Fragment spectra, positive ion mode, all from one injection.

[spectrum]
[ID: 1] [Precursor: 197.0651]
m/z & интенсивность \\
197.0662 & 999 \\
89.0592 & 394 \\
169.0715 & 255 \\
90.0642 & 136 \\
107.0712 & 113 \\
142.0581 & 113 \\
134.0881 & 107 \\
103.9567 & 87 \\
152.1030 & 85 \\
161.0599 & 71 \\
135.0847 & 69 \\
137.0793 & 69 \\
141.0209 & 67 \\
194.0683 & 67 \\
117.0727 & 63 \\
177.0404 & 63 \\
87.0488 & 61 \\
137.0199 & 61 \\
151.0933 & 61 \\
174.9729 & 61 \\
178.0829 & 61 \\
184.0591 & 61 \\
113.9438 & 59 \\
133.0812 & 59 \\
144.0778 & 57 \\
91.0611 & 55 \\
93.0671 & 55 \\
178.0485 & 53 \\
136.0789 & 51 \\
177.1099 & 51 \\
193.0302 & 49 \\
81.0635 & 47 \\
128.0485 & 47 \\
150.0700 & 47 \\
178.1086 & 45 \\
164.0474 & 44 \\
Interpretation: Tentative composition C7H9N4O3+. This scan alone may not settle the call. Retention 59 s.

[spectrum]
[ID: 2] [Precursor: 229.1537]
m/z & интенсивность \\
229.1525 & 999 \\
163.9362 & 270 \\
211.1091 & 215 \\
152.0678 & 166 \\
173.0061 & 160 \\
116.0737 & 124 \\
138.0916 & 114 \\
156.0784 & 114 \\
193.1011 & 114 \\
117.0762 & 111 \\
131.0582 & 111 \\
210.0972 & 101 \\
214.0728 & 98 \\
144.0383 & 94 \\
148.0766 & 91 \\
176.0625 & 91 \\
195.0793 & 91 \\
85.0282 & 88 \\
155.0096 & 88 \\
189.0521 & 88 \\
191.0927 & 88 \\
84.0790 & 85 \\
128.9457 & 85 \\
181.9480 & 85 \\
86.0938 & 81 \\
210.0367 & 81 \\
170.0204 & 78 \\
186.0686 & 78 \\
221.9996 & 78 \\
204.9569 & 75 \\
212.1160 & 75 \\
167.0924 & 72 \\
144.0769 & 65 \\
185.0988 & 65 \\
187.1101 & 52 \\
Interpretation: The ion is C11H21N2O3+. This scan alone may not settle the call. Retention 61 s.

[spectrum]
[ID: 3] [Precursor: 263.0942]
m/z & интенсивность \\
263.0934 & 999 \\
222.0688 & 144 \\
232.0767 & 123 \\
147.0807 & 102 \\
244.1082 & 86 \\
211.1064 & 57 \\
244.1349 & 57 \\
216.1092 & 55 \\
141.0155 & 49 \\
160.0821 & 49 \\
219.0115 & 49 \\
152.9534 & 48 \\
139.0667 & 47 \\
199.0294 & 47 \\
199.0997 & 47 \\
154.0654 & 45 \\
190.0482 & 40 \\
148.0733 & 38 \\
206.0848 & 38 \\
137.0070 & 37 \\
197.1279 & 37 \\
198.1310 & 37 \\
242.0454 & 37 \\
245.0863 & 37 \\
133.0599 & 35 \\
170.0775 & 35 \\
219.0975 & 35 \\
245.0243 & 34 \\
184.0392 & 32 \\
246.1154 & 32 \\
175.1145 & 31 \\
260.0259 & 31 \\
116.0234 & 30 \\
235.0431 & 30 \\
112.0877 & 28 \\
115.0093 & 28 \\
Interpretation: Tentative composition C12H15N4OS+. This scan alone may not settle the call. Retention 63 s.

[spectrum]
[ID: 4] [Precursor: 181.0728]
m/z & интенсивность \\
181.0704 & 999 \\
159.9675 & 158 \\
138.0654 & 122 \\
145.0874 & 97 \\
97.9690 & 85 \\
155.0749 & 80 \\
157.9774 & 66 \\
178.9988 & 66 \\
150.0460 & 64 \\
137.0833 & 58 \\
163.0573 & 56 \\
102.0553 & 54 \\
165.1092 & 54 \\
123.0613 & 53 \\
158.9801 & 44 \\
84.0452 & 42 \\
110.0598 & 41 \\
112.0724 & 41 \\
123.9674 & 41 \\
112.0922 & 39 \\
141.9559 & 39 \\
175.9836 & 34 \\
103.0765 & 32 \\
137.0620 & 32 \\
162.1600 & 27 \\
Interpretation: The ion is C7H9N4O2+. This scan alone may not settle the call. Retention 67 s.

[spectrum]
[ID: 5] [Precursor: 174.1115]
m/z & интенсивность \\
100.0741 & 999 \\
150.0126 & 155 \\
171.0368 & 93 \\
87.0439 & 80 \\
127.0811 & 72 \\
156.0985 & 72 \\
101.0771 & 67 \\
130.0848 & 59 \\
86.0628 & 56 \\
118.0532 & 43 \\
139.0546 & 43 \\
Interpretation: C8H16NO3+; most likely C8H15NO3 as [M+H]+. No structure assigned. Retention 81 s.
Structure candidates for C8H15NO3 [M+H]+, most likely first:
  11% methyl 3-morpholin-4-ylpropanoate, COC(=O)CCN1CCOCC1
  89% none of these
Peak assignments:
  130.0848 C6H12NO2+ loss of C2H4O
  100.0741 C5H10NO+ loss of C3H6O2
  87.0439 C4H7O2+ loss of C4H9NO

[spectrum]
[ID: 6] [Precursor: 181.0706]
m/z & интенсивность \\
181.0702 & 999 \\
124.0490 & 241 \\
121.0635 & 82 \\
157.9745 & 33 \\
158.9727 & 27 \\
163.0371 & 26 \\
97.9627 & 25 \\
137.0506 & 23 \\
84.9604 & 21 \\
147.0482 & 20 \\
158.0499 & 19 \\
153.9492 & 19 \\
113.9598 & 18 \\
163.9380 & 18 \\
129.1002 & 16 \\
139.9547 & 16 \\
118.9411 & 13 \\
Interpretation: Tentatively Theophylline, Cn1c(=O)c2[nH]cnc2n(C)c1=O or a related isomer (C7H8N4O2, [M+H]+). This scan alone may not settle the call. Retention 93 s.
Structure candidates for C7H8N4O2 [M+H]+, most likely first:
  47% Theophylline, Cn1c(=O)c2[nH]cnc2n(C)c1=O
  8% Paraxanthine, Cn1c(O)nc2ncn(C)c2c1=O
  8% Cn1c2ncnc-2c(O)n(C)c1=O
  37% none of these
Peak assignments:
  181.0702 precursor
  124.0490 C5H6N3O+ loss of C2H3NO

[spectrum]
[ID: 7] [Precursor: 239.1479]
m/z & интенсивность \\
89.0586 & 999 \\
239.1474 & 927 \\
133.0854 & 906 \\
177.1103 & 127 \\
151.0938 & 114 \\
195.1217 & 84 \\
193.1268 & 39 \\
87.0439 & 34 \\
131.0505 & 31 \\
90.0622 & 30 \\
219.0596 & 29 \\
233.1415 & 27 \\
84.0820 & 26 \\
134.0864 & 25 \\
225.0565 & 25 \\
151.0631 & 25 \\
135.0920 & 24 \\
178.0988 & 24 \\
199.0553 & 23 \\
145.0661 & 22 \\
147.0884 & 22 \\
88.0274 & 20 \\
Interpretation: [M+H]+ of C10H22O6, probably pentaethylene glycol, OCCOCCOCCOCCOCCO. Likely class: Organooxygen compounds. Retention 103 s.
Structure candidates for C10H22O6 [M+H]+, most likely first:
  73% pentaethylene glycol, OCCOCCOCCOCCOCCO
  27% none of these
Peak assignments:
  239.1474 precursor
  195.1217 C8H19O5+ loss of C2H4O
  177.1103 C8H17O4+ (piece *CCOCCOCCOCCO)
  133.0854 C6H13O3+ (piece *CCOCCOCCO)
  89.0586 C4H9O2+ (piece *CCOCCO)

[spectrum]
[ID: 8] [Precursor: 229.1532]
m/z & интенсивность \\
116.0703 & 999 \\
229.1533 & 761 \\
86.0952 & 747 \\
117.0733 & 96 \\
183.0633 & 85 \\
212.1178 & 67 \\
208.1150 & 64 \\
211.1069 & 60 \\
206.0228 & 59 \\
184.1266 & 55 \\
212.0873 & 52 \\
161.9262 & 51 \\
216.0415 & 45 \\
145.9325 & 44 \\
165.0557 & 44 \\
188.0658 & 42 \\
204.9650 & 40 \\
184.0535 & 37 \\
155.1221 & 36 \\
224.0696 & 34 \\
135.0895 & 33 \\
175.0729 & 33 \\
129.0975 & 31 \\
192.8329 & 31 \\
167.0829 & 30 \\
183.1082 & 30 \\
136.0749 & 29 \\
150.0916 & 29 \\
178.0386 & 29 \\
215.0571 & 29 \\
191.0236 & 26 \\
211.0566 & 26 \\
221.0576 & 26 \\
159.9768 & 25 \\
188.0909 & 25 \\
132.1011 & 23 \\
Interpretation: C11H21N2O3+; most likely C11H20N2O3 as [M+H]+. No structure assigned. Likely class: Carboxylic acids and derivatives. This scan alone may not settle the call. Retention 105 s.
Peak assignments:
  229.1533 precursor
  116.0703 C5H10NO2+ loss of C6H11NO
  86.0952 C5H12N+ loss of C6H9NO3

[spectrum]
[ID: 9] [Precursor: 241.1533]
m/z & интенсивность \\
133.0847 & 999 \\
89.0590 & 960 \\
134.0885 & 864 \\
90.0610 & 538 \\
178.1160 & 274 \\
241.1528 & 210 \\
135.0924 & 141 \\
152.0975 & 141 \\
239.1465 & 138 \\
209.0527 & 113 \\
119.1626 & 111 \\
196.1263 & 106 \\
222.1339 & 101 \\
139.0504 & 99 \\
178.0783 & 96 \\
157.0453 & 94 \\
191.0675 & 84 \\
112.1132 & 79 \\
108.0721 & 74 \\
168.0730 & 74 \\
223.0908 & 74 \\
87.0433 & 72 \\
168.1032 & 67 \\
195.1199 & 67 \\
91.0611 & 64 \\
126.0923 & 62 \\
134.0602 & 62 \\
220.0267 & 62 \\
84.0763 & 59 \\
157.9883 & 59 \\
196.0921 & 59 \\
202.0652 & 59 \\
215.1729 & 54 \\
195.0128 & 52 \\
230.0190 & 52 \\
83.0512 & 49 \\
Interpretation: Fragments with one fitting formula: 89.0590 C4H9O2+, 87.0433 C4H7O2+. Commonly read as 89.0590 (polyethylene glycol unit), though other structures fit. Formula: undetermined. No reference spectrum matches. Retention 109 s.

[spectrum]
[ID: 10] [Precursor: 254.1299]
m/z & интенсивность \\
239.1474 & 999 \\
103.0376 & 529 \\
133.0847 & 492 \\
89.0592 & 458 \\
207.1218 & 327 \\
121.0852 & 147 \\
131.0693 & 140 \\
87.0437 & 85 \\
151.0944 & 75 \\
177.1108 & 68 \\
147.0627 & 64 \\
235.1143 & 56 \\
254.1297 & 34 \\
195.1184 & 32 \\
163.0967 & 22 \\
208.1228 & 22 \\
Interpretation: Formula: undetermined. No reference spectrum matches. Retention 110 s.

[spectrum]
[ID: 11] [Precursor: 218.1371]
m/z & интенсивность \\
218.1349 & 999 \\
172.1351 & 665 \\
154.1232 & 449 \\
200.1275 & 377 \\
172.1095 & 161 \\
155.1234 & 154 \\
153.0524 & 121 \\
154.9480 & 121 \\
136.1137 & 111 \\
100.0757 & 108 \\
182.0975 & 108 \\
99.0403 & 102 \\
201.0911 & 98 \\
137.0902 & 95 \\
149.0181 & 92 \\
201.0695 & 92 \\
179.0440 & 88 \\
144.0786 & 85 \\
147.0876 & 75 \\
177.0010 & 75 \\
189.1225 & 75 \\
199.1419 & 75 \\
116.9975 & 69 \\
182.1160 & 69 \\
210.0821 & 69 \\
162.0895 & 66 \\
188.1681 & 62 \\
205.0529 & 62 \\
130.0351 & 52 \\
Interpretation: Mass differences fit 2 H2O to 182.1160. Formula: undetermined. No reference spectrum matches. Retention 113 s.

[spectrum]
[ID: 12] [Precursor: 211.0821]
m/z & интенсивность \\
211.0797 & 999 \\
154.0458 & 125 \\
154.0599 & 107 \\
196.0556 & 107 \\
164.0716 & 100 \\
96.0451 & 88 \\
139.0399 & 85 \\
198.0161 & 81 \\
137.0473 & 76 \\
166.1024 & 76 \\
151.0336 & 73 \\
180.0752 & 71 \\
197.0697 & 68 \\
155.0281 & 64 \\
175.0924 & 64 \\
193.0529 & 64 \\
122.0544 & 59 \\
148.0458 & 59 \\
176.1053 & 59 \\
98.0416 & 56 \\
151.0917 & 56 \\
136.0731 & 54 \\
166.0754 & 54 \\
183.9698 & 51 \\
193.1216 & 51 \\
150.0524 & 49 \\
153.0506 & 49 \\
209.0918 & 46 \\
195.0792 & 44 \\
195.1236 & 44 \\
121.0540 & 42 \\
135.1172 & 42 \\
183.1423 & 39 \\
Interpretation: The ion is C8H11N4O3+. This scan alone may not settle the call. Retention 114 s.

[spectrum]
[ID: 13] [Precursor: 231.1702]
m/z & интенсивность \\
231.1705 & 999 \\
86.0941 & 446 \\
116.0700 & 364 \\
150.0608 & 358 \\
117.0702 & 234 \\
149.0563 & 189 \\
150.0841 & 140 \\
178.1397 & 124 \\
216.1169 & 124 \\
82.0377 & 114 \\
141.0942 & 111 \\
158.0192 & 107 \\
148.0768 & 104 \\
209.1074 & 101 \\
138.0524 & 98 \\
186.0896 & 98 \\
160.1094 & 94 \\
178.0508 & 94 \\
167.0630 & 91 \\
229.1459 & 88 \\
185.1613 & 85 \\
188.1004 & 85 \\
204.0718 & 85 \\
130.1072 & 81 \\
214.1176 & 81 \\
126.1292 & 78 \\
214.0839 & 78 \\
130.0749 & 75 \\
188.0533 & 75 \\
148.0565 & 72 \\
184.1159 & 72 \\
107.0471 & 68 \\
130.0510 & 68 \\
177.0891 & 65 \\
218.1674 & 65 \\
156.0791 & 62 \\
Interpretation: The ion is C11H23N2O3+. This scan alone may not settle the call. Retention 117 s.

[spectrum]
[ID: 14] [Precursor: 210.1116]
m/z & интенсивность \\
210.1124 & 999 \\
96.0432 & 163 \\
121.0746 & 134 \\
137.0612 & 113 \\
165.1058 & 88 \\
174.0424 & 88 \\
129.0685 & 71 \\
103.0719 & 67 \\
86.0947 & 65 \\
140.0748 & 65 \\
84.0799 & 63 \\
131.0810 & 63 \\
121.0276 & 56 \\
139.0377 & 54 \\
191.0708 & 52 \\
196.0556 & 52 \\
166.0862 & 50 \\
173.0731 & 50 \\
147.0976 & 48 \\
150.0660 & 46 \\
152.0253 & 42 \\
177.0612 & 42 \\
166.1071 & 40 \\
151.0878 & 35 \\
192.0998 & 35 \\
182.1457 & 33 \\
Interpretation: C11H16NO3+; most likely C11H15NO3 as [M+H]+. No structure assigned. Retention 120 s.

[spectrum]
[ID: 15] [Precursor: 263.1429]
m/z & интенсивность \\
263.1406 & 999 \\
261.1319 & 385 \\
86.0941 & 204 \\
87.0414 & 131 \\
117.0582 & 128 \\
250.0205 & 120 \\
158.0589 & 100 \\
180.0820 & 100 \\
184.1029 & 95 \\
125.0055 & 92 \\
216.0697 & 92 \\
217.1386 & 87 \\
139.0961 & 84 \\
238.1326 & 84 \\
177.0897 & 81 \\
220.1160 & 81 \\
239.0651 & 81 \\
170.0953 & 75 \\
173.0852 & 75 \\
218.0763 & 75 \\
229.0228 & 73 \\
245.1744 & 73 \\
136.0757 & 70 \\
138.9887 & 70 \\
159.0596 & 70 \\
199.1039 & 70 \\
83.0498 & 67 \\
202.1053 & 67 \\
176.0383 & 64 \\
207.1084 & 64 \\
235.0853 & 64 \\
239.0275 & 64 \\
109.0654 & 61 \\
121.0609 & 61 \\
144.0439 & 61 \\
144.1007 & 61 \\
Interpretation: Fragments with one fitting formula: 109.0654 C7H9O+, 83.0498 C5H7O+. Formula: undetermined. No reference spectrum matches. Retention 120 s.

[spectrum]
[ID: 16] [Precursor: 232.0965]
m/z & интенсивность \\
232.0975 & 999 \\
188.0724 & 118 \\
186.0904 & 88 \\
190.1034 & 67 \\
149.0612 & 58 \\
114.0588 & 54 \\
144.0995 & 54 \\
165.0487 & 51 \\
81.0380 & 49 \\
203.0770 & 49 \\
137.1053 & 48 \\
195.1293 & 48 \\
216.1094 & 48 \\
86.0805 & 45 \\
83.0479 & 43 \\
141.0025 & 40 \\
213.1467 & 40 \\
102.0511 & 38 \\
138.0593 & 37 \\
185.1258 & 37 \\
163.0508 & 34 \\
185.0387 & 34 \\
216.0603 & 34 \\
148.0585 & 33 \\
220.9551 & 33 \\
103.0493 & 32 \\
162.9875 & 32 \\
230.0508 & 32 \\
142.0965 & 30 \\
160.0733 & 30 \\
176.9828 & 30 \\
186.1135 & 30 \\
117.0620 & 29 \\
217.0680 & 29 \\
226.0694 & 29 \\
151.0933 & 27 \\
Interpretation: Tentative composition C13H14NO3+. May be an in-source fragment. Retention 121 s.

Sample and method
Source: Homo sapiens
Mass spectrometer: maXis
Study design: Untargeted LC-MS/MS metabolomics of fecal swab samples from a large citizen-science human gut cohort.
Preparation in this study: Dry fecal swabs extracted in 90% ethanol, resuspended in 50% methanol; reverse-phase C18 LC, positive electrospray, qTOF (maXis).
Material: feces
Clinical group: unhealthy (not otherwise specified)
Extract: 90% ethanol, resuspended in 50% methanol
Data set: AmericanGut3K dataset
Repository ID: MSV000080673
